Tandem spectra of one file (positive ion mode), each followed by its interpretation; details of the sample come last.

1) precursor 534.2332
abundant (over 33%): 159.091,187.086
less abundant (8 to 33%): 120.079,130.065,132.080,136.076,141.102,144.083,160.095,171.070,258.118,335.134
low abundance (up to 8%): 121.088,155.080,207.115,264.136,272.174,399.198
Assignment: Peaks explained: 187.086 C11H11N2O+, 159.091 C10H11N2+. Ion C28H32N5O6+, likely [M+H]+ of C28H31N5O6; structure open. Estimated probability 0.72. Eluted at 4.5 min.

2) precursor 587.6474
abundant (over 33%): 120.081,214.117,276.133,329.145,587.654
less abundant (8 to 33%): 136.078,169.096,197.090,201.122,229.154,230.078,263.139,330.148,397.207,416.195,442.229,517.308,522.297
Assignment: Small ions: 169.096 C8H13N2O2+. No confident formula. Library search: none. Eluted at 4.5 min.

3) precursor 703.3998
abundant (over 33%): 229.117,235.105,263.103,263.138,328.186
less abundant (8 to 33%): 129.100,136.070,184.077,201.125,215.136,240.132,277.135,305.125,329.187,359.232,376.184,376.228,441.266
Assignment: Ion C35H55N6O9+, likely [M+H]+ of C35H54N6O9; structure open. This scan alone may not settle the call. Estimated probability 0.87. Eluted at 4.5 min.

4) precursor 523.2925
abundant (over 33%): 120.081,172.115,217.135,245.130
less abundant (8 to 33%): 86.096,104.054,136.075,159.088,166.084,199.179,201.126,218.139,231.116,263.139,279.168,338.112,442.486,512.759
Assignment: Ion C26H43N4O5S+, likely [M+H]+ of C26H42N4O5S; structure open. This scan alone may not settle the call. Estimated probability 0.70. Eluted at 4.6 min.

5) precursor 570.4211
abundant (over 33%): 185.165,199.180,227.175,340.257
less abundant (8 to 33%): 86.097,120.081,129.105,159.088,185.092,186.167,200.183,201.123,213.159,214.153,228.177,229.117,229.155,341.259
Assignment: Ion formula probably C29H56N5O6+. This scan alone may not settle the call. Estimated probability 0.72. Eluted at 4.6 min.

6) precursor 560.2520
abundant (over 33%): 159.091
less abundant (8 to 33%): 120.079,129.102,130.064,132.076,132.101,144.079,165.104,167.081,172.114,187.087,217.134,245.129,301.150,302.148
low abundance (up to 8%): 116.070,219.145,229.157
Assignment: Fragment formulas: 301.150 C12H21N4O5+, 172.114 C9H18NS+, 159.091 C10H11N2+. Ion formula probably C27H38N5O6S+. Estimated probability 0.56. Eluted at 4.6 min.

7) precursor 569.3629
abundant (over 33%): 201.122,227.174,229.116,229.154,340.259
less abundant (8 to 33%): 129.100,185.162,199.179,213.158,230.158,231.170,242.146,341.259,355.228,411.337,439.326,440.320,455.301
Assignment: Precursor loses C5H7NO3 to 440.320. Ion formula probably C27H49N6O7+. This scan alone may not settle the call. Estimated probability 0.79. Eluted at 4.6 min.

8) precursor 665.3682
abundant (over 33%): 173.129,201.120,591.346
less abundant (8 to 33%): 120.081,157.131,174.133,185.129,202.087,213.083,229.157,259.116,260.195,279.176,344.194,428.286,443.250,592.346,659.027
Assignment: Small ions: 120.081 C8H10N+. Commonly read as 120.081 (phenylalanine immonium), though other structures fit. No confident formula. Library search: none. Eluted at 4.6 min.

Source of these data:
Source: Homo sapiens
Acquired on: maXis
Material: sputum
Extract: ethyl acetate and methanol
Method: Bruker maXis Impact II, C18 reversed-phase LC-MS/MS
Clinical group: cystic fibrosis
Data set: Longitudinal CF Sputum Samples
